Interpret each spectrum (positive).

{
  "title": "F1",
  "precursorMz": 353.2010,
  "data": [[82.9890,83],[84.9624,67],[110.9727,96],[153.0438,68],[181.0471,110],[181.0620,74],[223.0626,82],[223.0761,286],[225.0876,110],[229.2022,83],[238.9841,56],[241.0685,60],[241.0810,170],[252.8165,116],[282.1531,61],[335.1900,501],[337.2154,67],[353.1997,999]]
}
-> Losses from the precursor: H2O to 335.1900. RT = 27.6 min

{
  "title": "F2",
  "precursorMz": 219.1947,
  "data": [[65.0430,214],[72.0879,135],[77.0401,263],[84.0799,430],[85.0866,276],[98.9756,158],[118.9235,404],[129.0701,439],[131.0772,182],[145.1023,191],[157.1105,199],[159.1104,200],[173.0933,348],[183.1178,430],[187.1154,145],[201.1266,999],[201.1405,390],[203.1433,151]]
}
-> Unassigned. RT = 27.8 min

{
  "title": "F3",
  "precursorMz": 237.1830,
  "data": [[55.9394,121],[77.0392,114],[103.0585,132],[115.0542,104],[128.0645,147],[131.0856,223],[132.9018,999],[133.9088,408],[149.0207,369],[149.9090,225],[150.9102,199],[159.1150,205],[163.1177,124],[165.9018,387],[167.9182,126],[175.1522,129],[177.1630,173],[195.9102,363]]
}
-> Tentative composition C15H25O2+. Some main peaks are unassigned, so the spectrum may be mixed. RT = 27.4 min

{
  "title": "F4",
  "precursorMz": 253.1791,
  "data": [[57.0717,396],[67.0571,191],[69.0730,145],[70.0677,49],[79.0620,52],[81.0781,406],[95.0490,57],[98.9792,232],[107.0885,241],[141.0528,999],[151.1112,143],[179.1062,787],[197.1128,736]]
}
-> Tentative composition C15H25O3+. This spectrum alone may not be enough to confirm it. Some main peaks are unassigned, so the spectrum may be mixed. RT = 27.8 min

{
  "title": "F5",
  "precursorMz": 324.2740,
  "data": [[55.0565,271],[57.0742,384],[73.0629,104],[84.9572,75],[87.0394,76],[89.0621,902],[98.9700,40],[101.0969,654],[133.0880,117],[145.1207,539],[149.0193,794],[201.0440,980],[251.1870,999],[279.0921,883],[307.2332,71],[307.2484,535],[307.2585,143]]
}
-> Losses from the precursor: NH3 to 307.2484. Small ions: 101.0969 C6H13O+. RT = 27.3 min

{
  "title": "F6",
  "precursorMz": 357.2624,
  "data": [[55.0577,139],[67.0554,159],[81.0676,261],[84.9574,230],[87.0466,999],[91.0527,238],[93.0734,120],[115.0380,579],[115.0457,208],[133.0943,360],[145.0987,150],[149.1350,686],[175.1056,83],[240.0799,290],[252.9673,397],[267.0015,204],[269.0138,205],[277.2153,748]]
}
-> Tentative composition C20H37O5+. This spectrum alone may not be enough to confirm it. Some main peaks are unassigned, so the spectrum may be mixed. RT = 27.4 min

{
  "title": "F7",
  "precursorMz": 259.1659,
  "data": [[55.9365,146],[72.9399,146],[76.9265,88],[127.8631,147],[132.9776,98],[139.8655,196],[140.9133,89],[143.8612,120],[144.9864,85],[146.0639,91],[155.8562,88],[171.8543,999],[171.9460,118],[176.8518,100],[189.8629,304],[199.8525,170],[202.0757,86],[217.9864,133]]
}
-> Unassigned. RT = 27.4 min

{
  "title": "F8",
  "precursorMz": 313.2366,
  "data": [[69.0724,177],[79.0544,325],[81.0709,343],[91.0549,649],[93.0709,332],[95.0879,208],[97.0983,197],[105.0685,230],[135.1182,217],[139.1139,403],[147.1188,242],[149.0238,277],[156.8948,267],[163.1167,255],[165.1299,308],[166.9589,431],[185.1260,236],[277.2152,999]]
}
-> Composition C18H33O4+; not identified further. RT = 27.2 min

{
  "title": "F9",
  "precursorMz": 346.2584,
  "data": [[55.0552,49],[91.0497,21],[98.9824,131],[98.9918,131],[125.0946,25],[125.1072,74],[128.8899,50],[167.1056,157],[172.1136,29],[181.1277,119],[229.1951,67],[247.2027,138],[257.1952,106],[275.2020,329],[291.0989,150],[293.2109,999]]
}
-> Tentative composition C18H36NO5+. RT = 27.9 min.
Chance of each structure for C18H32O5 [M+NH4]+: 9-epi-9-F1t-PhytoP, CCC1C(O)CC(O)C1C=CC(O)CCCCCCCC(=O)O, p=0.11 | 13-F1t-PhytoP, CCCCCC(O)C=CC1C(O)CC(O)C1CCCCC(=O)O, p=0.07 | something else, p=0.82
Peaks: 55.0552 C4H7+ | 167.1056 C10H15O2+ (C8H21NO3 lost) | 229.1951 C17H25+ (CH11NO5 lost) | 275.2020 C18H27O2+ (H9NO3 lost) | 293.2109 C18H29O3+ (2 H2O + NH3 lost)

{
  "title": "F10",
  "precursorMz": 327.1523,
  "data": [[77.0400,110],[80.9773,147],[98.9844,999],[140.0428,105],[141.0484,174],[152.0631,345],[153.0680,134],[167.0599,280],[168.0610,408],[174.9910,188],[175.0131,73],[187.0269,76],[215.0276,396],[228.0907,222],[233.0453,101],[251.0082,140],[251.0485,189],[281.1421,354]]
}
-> Composition C18H20N3O3+; not identified further. What was isolated is the M+1 isotope of that ion. RT = 27.4 min

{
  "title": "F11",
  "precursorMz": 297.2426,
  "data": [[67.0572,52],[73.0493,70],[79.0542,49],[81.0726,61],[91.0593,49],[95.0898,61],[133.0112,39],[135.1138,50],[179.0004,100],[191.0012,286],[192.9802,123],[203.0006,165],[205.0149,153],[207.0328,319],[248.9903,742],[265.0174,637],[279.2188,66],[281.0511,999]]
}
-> Reads as siloxane background ion. RT = 27.6 min

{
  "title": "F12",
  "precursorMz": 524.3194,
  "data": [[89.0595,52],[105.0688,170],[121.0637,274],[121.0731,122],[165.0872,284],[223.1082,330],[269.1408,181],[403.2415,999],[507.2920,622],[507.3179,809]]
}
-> Losses from the precursor: NH3 to 507.2920. Small ions: 89.0595 C4H9O2+. RT = 27.6 min

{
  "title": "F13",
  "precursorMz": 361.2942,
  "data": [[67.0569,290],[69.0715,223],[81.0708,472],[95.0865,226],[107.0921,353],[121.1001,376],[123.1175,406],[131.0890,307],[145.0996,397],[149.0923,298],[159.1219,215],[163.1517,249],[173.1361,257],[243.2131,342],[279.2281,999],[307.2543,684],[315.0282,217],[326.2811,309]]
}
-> Small ions: 123.1175 C9H15+, 95.0865 C7H11+, 81.0708 C6H9+. RT = 27.5 min

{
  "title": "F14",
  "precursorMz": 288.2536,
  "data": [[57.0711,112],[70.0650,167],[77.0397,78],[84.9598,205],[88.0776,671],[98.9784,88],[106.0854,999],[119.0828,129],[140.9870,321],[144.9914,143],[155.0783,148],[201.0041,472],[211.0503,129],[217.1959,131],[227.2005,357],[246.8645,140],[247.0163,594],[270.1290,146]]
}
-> [M+H]+ of C16H33NO3; a weak lead is Lauryl diethanolamide, CCCCCCCCCCCC(=O)N(CCO)CCO or something close to it. Some main peaks are unassigned, so the spectrum may be mixed. RT = 27.7 min

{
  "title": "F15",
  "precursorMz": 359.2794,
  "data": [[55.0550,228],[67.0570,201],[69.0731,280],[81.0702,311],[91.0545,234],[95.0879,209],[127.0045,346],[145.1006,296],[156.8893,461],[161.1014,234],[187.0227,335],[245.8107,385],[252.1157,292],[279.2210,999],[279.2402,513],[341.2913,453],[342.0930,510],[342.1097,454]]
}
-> Small ions: 91.0545 C7H7+, 81.0702 C6H9+, 55.0550 C4H7+. Commonly read as 91.0545 (benzyl or tropylium), though other structures fit. RT = 27.7 min

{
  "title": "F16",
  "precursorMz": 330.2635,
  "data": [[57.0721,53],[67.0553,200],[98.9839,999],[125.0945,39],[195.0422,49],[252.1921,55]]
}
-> Tentative composition C18H36NO4+. RT = 27.3 min

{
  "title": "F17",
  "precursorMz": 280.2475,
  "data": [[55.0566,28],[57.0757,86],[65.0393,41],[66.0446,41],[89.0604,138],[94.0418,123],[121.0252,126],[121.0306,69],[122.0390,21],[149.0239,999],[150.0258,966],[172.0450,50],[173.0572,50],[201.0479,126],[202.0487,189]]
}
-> Tentative composition C14H34NO4+. RT = 27.5 min

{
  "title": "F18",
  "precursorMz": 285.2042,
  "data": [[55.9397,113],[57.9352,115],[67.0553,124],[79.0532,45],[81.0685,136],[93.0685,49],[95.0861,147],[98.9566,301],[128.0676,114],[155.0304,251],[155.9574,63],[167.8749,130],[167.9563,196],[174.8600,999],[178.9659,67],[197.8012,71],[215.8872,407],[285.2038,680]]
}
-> Tentative composition C16H29O4+. This spectrum alone may not be enough to confirm it. Some main peaks are unassigned, so the spectrum may be mixed. RT = 27.5 min

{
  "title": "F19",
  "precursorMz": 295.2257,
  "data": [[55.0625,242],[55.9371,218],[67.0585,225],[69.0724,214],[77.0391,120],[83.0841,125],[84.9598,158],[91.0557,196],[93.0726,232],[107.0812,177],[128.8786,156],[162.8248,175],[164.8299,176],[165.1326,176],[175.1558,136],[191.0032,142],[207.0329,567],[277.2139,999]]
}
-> Composition C18H31O3+; not identified further. RT = 27.2 min

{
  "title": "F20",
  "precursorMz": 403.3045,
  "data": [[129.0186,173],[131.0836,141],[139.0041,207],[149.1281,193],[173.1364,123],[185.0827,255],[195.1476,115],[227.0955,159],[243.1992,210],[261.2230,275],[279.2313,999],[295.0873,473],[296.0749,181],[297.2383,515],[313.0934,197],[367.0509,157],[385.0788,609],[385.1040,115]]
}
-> Tentative composition C22H43O6+. RT = 27.2 min

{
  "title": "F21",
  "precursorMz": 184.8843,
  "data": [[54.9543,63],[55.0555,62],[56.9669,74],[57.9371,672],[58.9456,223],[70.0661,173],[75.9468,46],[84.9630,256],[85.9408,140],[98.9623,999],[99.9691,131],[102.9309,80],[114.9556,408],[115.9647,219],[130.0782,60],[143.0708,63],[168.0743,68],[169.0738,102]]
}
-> Reads as inorganic or metal-containing ion. RT = 27.7 min

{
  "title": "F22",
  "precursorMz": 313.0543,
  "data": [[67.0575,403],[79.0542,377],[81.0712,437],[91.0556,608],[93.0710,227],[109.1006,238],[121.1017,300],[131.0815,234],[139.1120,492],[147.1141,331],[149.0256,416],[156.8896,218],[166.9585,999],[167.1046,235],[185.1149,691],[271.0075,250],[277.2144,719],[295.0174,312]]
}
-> Losses from the precursor: C3H6 to 271.0075. Small ions: 131.0815 C5H11N2O2+, 93.0710 C7H9+, 79.0542 C6H7+. RT = 27.2 min

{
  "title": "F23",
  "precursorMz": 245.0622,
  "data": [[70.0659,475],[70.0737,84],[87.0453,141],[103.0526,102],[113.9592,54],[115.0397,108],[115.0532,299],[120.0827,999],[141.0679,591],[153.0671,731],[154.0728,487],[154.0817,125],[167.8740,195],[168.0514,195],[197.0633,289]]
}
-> Small ions: 115.0397 C5H7O3+, 87.0453 C4H7O2+. RT = 27.2 min

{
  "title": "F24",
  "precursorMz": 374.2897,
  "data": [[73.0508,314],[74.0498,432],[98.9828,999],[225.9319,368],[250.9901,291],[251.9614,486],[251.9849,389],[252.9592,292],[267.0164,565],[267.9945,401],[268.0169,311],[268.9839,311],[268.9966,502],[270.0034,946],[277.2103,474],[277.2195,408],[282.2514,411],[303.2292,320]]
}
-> No annotation. RT = 27.7 min

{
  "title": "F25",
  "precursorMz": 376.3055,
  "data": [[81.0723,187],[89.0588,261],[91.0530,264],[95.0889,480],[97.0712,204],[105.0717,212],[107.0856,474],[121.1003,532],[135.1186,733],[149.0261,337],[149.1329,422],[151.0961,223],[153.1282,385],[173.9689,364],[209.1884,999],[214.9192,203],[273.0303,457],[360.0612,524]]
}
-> Small ions: 153.1282 C10H17O+, 149.1329 C11H17+, 107.0856 C8H11+, 89.0588 C4H9O2+. Commonly read as 89.0588 (polyethylene glycol unit), though other structures fit. RT = 27.7 min

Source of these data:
Source given for the study: vinegar
Mass spectrometer: Agilent 5977B,  TripleTOF5600
Material: commercial vinegar
Dataset: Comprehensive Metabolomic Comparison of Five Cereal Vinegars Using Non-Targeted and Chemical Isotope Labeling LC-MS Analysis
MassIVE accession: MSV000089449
